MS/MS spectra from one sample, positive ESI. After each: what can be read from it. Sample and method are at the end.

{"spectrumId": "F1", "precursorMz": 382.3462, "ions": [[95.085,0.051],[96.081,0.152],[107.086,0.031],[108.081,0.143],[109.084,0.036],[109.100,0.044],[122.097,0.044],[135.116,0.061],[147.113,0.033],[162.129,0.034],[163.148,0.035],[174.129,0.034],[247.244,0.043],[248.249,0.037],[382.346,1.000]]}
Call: Tentative composition C27H44N+. It comes off at 529 s.

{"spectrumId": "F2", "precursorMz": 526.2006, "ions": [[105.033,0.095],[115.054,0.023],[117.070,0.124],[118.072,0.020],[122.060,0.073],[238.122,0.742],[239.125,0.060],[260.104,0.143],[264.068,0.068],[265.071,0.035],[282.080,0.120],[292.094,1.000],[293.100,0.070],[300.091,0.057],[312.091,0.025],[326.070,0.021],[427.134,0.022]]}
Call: Candidate ion formulas, none certain: C27H32N3O6S+ (score 0.10, explains 95%). Fragments with one fitting formula: 122.060 C7H8NO+, 117.070 C9H9+. It comes off at 462 s.

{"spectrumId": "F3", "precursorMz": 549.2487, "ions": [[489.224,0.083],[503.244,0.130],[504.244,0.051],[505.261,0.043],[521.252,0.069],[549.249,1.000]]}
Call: Tentative composition C33H33N4O4+. It comes off at 619 s.
Ranked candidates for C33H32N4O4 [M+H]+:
C=CC1=C(C)c2cc3[nH]c(cc4nc(cc5[nH]c(cc1n2)c(C)c5C=C)C(C)=C4CCC(=O)O)c(CC(=O)O)c3C 0.21
C=Cc1c(C)c2cc3[nH]c(cc4nc(cc5nc(cc1[nH]2)C(C)=C5CC(=O)O)C(CCC(=O)O)=C4C)c(C)c3C=C 0.15
C=Cc1c(C)c2cc3nc(c4c5[nH]c(cc6nc(cc1[nH]2)C(C)=C6CC)c(C)c5C(=O)OC4=O)C(CCC=O)C3C (in silico) 0.03
none of these 0.61

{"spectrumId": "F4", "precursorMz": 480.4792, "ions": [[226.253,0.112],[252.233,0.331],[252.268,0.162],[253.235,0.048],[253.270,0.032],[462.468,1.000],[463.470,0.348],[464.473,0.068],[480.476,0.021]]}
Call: The ion is C31H62NO2+. It comes off at 761 s.

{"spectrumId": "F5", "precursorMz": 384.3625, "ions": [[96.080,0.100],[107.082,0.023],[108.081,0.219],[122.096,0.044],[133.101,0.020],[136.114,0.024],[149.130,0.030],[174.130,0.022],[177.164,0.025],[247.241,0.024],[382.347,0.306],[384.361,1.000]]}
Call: C27H46N+; most likely C27H45N as [M+H]+. No structure assigned. It comes off at 531 s.
Ranked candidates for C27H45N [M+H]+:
CC(C)CCCC(C)C1CCC2C3CCC4=CC(=N)CCC4(C)C3CCC12C (in silico) 0.16
none of these 0.84

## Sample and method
Organism listed for the study: Homo sapiens
Mass spectrometer: maXis
Preparation in this study: Dust extracts analysed by reversed-phase LC on a Bruker maXis QTOF, positive mode data-dependent MS/MS, m/z 50-2000, 16 min gradient.
Study: Mattress Dust
